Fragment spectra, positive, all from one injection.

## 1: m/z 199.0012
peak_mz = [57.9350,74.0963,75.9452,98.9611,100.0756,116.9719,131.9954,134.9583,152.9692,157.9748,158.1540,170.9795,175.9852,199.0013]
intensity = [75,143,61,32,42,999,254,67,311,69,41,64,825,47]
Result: Reads as inorganic or metal-containing ion. Estimated probability 0.80. Observed at 7.1 min.

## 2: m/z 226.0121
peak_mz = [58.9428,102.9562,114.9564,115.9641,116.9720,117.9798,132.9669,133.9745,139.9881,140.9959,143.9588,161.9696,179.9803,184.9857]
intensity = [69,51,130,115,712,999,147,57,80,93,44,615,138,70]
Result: Reads as inorganic or metal-containing ion. Estimated probability 0.80. Observed at 7.2 min.

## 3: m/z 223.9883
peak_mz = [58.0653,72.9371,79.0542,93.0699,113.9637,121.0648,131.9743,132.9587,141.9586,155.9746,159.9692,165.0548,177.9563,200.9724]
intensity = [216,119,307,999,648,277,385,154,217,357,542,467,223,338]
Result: Reads as inorganic or metal-containing ion. Estimated probability 0.80. Observed at 7.3 min.

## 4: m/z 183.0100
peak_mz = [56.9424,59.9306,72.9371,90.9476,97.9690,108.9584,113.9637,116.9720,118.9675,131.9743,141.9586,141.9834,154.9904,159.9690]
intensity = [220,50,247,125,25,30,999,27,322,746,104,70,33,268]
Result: Reads as inorganic or metal-containing ion. Estimated probability 0.80. Observed at 7.2 min.

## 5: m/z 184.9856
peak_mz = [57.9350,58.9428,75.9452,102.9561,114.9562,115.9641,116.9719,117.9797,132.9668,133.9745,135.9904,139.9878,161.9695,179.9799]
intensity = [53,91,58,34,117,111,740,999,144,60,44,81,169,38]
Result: Reads as inorganic or metal-containing ion. Estimated probability 0.80. Observed at 7.2 min.

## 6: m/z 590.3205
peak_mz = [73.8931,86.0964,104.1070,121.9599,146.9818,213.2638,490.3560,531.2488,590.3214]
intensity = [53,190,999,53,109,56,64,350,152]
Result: Tentatively the lipid LPC 22:6 (C30H50NO7P, [M+Na]+). Estimated probability 0.60. Observed at 7.3 min.
Assigned peaks: 590.3214 precursor; 531.2488 C27H41NaO7P+; 146.9818 C2H5NaO4P+; 104.1070 C5H14NO+; 86.0964 C5H12N+

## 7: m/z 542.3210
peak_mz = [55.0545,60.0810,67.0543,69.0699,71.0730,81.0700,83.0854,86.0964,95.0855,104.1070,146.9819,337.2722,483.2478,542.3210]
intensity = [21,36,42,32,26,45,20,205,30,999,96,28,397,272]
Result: Likely formula C26H50NO7P ([M+Na]+, ion C26H50NNaO7P+). Estimated probability 0.97. Observed at 7.3 min.
Assigned peaks: 542.3210 precursor; 483.2478 C23H41NaO7P+; 146.9819 C2H5NaO4P+; 104.1070 C5H14NO+; 86.0964 C5H12N+; 81.0700 C6H9+; 67.0543 C5H7+

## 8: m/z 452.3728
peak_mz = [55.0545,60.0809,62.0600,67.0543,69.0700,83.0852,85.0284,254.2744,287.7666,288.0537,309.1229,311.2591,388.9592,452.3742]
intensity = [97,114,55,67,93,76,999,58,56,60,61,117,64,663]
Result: Composition C27H50NO4+; not identified further. A better scan would help confirm this. Estimated probability 0.97. Observed at 7.2 min.
Assigned peaks: 452.3742 precursor; 311.2591 C19H35O3+; 85.0284 C4H5O2+; 83.0852 C6H11+; 69.0700 C5H9+; 67.0543 C5H7+; 62.0600 C2H8NO+; 60.0809 C3H10N+; 55.0545 C4H7+

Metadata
Sample origin: Mus musculus
Mass spectrometer: Q Exactive
Preparation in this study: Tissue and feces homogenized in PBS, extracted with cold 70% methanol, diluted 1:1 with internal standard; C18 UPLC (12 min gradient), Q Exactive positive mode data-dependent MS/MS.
Extract: 70% methanol
Material: ileum
Data set: BAAT knockout mouse metabolome
